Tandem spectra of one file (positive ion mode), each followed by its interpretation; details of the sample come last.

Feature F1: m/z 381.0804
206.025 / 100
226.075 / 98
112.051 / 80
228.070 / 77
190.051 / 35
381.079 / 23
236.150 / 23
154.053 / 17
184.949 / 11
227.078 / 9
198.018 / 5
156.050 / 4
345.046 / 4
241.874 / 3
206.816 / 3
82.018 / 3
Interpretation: Tentative formulas, best first: C11H18N4O9P+ 0.10. Observed at 0.6 min.

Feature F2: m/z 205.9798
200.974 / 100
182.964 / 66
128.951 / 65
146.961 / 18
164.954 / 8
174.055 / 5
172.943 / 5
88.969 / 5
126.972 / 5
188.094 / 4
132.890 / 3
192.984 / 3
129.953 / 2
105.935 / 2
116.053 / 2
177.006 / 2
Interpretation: Reads as inorganic or metal-containing ion. Estimated probability 0.80. Observed at 0.7 min.

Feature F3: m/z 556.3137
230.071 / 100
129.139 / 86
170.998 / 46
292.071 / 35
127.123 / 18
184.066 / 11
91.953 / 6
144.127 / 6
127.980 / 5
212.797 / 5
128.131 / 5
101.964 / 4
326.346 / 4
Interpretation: No confident match or formula. Observed at 5.0 min.

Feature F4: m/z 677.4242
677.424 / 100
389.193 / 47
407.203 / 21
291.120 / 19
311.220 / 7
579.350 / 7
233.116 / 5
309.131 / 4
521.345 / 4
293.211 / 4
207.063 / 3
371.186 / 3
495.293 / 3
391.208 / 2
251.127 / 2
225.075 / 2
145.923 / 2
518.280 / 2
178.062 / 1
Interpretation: Tentative formulas, best first: C36H62NaO10+ 0.19. Observed at 5.6 min.

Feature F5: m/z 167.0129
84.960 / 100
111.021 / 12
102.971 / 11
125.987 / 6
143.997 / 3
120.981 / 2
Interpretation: Reads as inorganic or metal-containing ion. Estimated probability 0.80. Observed at 5.8 min.

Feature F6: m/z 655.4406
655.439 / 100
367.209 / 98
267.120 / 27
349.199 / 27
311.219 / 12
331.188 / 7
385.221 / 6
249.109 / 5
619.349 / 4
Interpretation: Tentative formulas, best first: C34H64NaO10+ 0.13. Observed at 5.8 min.

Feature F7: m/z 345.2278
141.055 / 100 "C7H9O3+"
185.081 / 32 "C9H13O4+"
263.201 / 19 "C17H27O2+ (CH6O4 lost)"
139.075 / 17 "C8H11O2+"
113.060 / 16 "C6H9O2+"
291.195 / 16 "C18H27O3+ (3 H2O lost)"
99.081 / 15 "C6H11O+"
309.207 / 15 "C18H29O4+ (2 H2O lost)"
147.117 / 14 "C11H15+"
87.045 / 14 "C4H7O2+"
81.071 / 12 "C6H9+"
299.196 / 11
79.055 / 9 "C6H7+"
97.065 / 9 "C6H9O+"
95.050 / 9 "C6H7O+"
131.086 / 9 "C10H11+"
245.190 / 8 "C17H25O+"
119.086 / 8 "C9H11+"
93.070 / 8 "C7H9+"
157.086 / 7 "C8H13O3+"
163.148 / 7 "C12H19+"
195.101 / 7
227.179 / 6 "C17H23+"
109.102 / 6 "C8H13+"
201.164 / 6 "C15H21+"
107.086 / 6 "C8H11+"
133.101 / 6 "C10H13+"
195.174 / 6 "C13H23O+"
121.102 / 6 "C9H13+"
121.065 / 6 "C8H9O+"
105.070 / 5 "C8H9+"
91.055 / 5 "C7H7+"
135.117 / 5 "C10H15+"
101.060 / 5 "C5H9O2+"
151.112 / 5 "C10H15O+"
117.070 / 5 "C9H9+"
Interpretation: Tentative composition C18H33O6+. Another ion of the same compound would help confirm this. Estimated probability 0.84. Observed at 5.8 min.

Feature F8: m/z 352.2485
141.055 / 100 "C7H9O3+"
87.045 / 61 "C4H7O2+"
95.086 / 43 "C7H11+"
93.070 / 42 "C7H9+"
133.101 / 42 "C10H13+"
119.086 / 42 "C9H11+"
105.070 / 41 "C8H9+"
113.060 / 40 "C6H9O2+"
81.071 / 39 "C6H9+"
91.055 / 38 "C7H7+"
131.086 / 33 "C10H11+"
107.086 / 30 "C8H11+"
79.055 / 30 "C6H7+"
121.102 / 28 "C9H13+"
117.070 / 25 "C9H9+"
147.117 / 24 "C11H15+"
95.050 / 23 "C6H7O+"
109.102 / 23 "C8H13+"
175.148 / 23 "C13H19+"
135.117 / 23 "C10H15+"
145.101 / 23 "C11H13+"
173.133 / 21 "C13H17+"
189.164 / 20 "C14H21+"
159.117 / 18 "C12H15+"
99.044 / 16 "C5H7O2+"
115.039 / 15 "C5H7O3+"
171.117 / 15 "C13H15+"
169.102 / 15 "C13H13+"
161.133 / 15 "C12H17+"
317.210 / 14
157.101 / 13 "C12H13+"
143.086 / 11 "C11H11+"
183.117 / 11 "C14H15+"
187.148 / 11 "C14H19+"
227.180 / 10 "C17H23+"
253.194 / 10
Interpretation: C20H34NO4+; most likely C20H30O4 as [M+NH4]+. No structure assigned. Estimated probability 0.77. Observed at 5.8 min.

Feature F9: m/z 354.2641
141.055 / 100 "C7H9O3+"
87.045 / 57 "C4H7O2+"
95.086 / 43 "C7H11+"
81.071 / 36 "C6H9+"
319.226 / 33 "C20H31O3+ (H2O + NH3 lost)"
113.060 / 33 "C6H9O2+"
93.070 / 31 "C7H9+"
109.102 / 24 "C8H13+"
121.101 / 24 "C9H13+"
107.086 / 21 "C8H11+"
105.070 / 20 "C8H9+"
79.055 / 19 "C6H7+"
119.086 / 18 "C9H11+"
95.050 / 18 "C6H7O+"
115.039 / 16 "C5H7O3+"
91.055 / 16 "C7H7+"
131.086 / 15 "C10H11+"
133.101 / 15 "C10H13+"
145.101 / 15 "C11H13+"
255.210 / 14 "C19H27+ (CH9NO4 lost)"
135.117 / 12 "C10H15+"
99.045 / 12 "C5H7O2+"
171.117 / 12 "C13H15+"
191.179 / 11 "C14H23+"
229.195 / 11 "C17H25+"
159.117 / 10 "C12H15+"
157.101 / 10 "C12H13+"
177.164 / 10 "C13H21+"
117.070 / 8 "C9H9+"
123.117 / 8 "C9H15+"
161.133 / 8 "C12H17+"
185.133 / 7 "C14H17+"
147.117 / 7 "C11H15+"
83.086 / 7 "C6H11+"
139.075 / 7 "C8H11O2+"
175.148 / 7 "C13H19+"
Interpretation: C20H36NO4+; most likely C20H32O4 as [M+NH4]+. No structure assigned. Estimated probability 0.89. Observed at 6.3 min.

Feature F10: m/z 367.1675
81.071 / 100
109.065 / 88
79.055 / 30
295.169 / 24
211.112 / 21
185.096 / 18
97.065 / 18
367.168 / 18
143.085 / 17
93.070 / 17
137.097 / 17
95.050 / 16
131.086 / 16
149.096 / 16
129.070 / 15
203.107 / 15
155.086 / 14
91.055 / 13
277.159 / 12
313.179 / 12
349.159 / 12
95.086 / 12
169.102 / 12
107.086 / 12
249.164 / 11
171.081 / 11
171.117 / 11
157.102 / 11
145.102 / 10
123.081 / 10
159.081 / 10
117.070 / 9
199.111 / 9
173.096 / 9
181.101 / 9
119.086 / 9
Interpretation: Precursor loses H2O to 349.159. Tentative formulas, best first: C26H23O2+ 0.61. Under C26H23O2+: fragments: 349.159 C26H21O+, 211.112 C15H15O+, 203.107 C13H15O2+, 199.111 C14H15O+, 185.096 C13H13O+, 173.096 C12H13O+, 171.117 C13H15+, 171.081 C12H11O+, 169.102 C13H13+, 159.081 C11H11O+, 157.102 C12H13+, 155.086 C12H11+, 149.096 C10H13O+, 145.102 C11H13+, 143.085 C11H11+, 137.097 C9H13O+, 131.086 C10H11+, 129.070 C10H9+, 123.081 C8H11O+, 119.086 C9H11+, 117.070 C9H9+, 109.065 C7H9O+, 107.086 C8H11+, 97.065 C6H9O+, 95.086 C7H11+, 95.050 C6H7O+, 93.070 C7H9+, 91.055 C7H7+, 81.071 C6H9+, 79.055 C6H7+. Observed at 6.3 min.

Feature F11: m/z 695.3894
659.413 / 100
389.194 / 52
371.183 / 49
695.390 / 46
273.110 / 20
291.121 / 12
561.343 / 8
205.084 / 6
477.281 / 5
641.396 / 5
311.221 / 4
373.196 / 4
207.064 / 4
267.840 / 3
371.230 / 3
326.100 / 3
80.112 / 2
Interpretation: Tentative composition C35H58NaO12+. What was isolated is the M+2 isotope of that ion. Estimated probability 0.52. Observed at 6.3 min.

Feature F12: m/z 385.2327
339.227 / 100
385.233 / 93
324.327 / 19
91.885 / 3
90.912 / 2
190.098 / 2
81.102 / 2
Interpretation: Precursor loses CH2O2 to 339.227. Tentative formulas, best first: C19H33N2O6+ 0.53. The first would be C19H32N2O6 as [M+H]+. Observed at 6.4 min.

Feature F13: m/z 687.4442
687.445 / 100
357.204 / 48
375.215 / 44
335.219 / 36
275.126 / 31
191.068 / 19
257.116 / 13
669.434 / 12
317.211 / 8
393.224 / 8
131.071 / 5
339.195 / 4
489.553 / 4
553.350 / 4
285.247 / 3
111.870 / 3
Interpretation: Precursor loses H2O to 669.434. Tentative formulas, best first: C38H64NaO9+ 0.31. Observed at 6.5 min.

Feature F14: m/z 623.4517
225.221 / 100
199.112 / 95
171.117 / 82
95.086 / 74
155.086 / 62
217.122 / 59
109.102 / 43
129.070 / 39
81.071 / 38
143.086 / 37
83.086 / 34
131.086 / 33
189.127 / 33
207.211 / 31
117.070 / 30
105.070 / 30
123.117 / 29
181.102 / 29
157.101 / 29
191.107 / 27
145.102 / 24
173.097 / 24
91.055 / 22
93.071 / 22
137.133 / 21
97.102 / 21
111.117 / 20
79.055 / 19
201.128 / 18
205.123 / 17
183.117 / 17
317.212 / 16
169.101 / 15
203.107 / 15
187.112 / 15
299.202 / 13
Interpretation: Tentative formulas, best first: C36H63O8+ 0.84. The first would be C36H62O8 as [M+H]+. Under C36H63O8+: assigned ions: 317.212 C20H29O3+, 299.202 C20H27O2+, 225.221 C15H29O+, 217.122 C14H17O2+, 207.211 C15H27+, 205.123 C13H17O2+, 203.107 C13H15O2+, 201.128 C14H17O+, 199.112 C14H15O+, 191.107 C12H15O2+, 189.127 C13H17O+, 187.112 C13H15O+, 183.117 C14H15+, 181.102 C14H13+, 173.097 C12H13O+, 171.117 C13H15+, 169.101 C13H13+, 157.101 C12H13+, 155.086 C12H11+, 145.102 C11H13+, 143.086 C11H11+, 137.133 C10H17+, 131.086 C10H11+, 129.070 C10H9+, 123.117 C9H15+, 117.070 C9H9+, 111.117 C8H15+, 109.102 C8H13+, 105.070 C8H9+, 97.102 C7H13+, 95.086 C7H11+, 93.071 C7H9+, 91.055 C7H7+, 83.086 C6H11+, 81.071 C6H9+, 79.055 C6H7+. Observed at 6.7 min.

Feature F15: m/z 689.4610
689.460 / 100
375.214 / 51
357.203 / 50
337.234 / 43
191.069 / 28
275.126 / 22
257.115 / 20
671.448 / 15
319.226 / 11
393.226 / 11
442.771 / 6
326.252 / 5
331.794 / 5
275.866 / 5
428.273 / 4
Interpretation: Tentative formulas, best first: C38H66NaO9+ 0.57. The first would be C38H66O9 as [M+Na]+. Under C38H66NaO9+: peaks explained: 671.448 C38H64NaO8+, 393.226 C20H34NaO6+, 375.214 C20H32NaO5+, 357.203 C20H30NaO4+, 337.234 C18H34NaO4+, 275.126 C14H20NaO4+, 257.115 C14H18NaO3+, 191.069 C9H12NaO3+. Observed at 7.1 min.

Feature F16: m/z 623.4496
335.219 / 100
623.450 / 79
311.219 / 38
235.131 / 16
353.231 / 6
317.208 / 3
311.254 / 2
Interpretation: Tentative formulas, best first: C34H64NaO8+ 0.30. Observed at 7.5 min.

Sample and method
Source: Stachytarpheta cayennensis
MS platform: Q Exactive
Material: plant
Extract: methanol-water (4:1)
Method: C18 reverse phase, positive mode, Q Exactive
Latitude and longitude as deposited: 21.64 N, 158.07 W
Title: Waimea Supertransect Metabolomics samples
